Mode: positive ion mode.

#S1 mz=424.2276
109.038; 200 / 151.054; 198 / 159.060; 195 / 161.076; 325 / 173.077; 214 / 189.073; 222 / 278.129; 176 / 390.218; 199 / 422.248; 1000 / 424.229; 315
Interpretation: No confident formula. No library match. RT = 0.3 min

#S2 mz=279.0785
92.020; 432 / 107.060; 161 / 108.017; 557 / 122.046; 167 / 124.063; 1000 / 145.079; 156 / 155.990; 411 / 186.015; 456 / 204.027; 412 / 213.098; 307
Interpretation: By mass alone: 107.060 C6H7N2+. No confident formula. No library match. RT = 0.5 min

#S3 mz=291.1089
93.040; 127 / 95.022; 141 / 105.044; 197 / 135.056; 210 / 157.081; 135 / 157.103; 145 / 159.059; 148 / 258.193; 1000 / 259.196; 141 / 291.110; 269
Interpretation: By mass alone: 105.044 C6H5N2+. No confident formula. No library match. RT = 0.5 min

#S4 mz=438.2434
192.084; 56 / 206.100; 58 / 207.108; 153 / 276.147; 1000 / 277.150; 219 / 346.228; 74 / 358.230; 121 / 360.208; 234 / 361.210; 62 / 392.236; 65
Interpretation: Candidate ion formulas, none certain: C22H36N3O4S+ (score 0.55, explains 85%). The first would be C22H35N3O4S as [M+H]+. Under C22H36N3O4S+: main product ions: 392.236 C21H34N3O2S+, 206.100 C12H16NS+, 192.084 C11H14NS+. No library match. RT = 0.8 min

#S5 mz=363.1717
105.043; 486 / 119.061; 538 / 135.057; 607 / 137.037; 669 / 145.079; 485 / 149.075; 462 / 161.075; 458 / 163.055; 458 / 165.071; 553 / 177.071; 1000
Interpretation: No confident formula. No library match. RT = 1.6 min

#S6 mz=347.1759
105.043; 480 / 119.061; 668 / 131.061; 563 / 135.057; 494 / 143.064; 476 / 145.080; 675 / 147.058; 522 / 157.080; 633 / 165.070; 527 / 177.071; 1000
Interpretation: By mass alone: 119.061 C7H7N2+. No confident formula. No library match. RT = 1.7 min

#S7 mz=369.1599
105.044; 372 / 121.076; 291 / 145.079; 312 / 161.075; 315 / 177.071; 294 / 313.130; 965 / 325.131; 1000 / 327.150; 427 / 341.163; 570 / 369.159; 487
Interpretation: Losses from the precursor: CO to 341.163. No confident formula. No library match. RT = 2.7 min

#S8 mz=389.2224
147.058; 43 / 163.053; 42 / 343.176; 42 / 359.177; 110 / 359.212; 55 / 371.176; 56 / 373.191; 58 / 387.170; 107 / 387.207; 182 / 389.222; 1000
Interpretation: Losses from the precursor: CH2O to 359.212. No confident formula. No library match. RT = 3.0 min

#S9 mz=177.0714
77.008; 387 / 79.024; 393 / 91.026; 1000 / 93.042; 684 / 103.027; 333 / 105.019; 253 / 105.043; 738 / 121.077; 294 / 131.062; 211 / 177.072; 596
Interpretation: No confident formula. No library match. RT = 3.9 min

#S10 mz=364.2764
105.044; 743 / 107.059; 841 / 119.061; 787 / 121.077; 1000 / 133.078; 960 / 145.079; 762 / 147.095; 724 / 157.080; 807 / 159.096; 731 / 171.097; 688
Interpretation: By mass alone: 119.061 C7H7N2+. No confident formula. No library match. RT = 4.4 min

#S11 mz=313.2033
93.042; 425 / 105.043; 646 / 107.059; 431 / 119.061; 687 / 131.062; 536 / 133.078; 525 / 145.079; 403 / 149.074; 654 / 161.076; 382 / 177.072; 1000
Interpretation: By mass alone: 119.061 C7H7N2+. No confident formula. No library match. RT = 4.9 min

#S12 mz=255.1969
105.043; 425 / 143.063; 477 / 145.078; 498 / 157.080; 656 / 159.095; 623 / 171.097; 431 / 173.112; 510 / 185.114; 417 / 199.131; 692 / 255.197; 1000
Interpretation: No confident formula. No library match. RT = 5.0 min

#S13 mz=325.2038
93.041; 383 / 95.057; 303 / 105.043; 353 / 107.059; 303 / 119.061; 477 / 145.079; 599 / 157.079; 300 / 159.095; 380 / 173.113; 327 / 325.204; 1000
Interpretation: No confident formula. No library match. RT = 5.1 min

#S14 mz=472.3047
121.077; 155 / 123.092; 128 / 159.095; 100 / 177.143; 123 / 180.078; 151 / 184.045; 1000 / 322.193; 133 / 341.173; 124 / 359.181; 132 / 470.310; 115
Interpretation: By mass alone: 123.092 C7H11N2+. No confident formula. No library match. RT = 5.9 min

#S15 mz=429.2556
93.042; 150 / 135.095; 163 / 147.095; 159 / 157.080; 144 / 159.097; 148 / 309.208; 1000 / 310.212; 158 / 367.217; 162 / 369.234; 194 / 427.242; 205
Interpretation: Losses from the precursor: C2H4O2 to 369.234. No confident formula. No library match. RT = 6.2 min

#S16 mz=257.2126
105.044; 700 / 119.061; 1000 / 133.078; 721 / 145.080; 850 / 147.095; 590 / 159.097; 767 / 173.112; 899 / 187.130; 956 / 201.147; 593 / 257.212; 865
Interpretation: No confident formula. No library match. RT = 7.3 min

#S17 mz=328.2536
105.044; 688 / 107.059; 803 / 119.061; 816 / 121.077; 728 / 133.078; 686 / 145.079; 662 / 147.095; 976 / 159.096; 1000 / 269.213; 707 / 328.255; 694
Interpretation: By mass alone: 119.061 C7H7N2+. No confident formula. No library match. RT = 7.5 min

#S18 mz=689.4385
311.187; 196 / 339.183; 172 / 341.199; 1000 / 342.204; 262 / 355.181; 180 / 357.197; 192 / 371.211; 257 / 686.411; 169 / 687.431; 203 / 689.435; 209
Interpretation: Candidate ion formulas, none certain: C38H61N2O9+ (score 0.24, explains 88%). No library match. RT = 8.1 min

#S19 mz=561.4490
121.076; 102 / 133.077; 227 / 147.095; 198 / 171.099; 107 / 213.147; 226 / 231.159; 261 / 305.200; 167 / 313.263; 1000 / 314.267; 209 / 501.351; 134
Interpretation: No confident formula. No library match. RT = 9.2 min

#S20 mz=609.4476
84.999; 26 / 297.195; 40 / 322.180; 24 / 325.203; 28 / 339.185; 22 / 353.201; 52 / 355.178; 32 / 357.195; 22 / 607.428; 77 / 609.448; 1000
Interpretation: No confident formula. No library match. RT = 9.6 min

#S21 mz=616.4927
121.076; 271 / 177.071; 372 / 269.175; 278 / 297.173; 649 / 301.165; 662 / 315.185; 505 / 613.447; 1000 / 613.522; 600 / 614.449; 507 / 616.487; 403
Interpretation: No confident formula. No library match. RT = 9.7 min

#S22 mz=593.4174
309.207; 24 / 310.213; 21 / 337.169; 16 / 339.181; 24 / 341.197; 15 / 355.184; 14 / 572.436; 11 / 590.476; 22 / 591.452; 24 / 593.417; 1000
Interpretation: No confident formula. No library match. RT = 10.1 min

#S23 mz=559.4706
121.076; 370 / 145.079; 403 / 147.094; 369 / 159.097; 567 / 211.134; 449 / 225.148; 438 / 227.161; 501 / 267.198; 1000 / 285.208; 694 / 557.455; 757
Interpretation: No confident formula. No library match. RT = 10.4 min

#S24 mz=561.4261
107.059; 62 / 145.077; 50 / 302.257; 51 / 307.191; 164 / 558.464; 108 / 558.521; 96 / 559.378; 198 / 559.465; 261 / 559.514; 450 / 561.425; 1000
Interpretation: No confident formula. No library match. RT = 11.0 min

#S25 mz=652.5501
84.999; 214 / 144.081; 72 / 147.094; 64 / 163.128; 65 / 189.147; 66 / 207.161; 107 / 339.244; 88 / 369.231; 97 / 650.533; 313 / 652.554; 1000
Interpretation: By mass alone: 144.081 C10H10N+. No confident formula. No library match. RT = 11.2 min

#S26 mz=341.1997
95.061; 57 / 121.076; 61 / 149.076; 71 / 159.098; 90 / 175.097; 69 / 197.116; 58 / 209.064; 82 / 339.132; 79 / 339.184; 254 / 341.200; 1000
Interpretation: By mass alone: 95.061 C5H7N2+. No confident formula. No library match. RT = 11.5 min

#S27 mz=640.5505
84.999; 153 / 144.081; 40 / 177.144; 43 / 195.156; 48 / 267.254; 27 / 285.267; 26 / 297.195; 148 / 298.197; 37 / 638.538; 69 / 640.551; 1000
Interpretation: By mass alone: 144.081 C10H10N+. No confident formula. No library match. RT = 12.0 min

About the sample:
Sample origin: Sarcophyton glaucum
Mass spectrometer: maXis
Study design: Extracts of soft corals collected around an island in Indonesia were profiled by LC-MS/MS for molecular networking of diterpenoids such as cembranes. Samples are individual coral colonies plus reference samples, with no experimental intervention.
Sample: extract: dichloromethane-methanol (1:1); method: C18 reverse phase, ESI positive, maXis; setting: marine, 5-30 m depth; material: soft coral, dried
Dataset: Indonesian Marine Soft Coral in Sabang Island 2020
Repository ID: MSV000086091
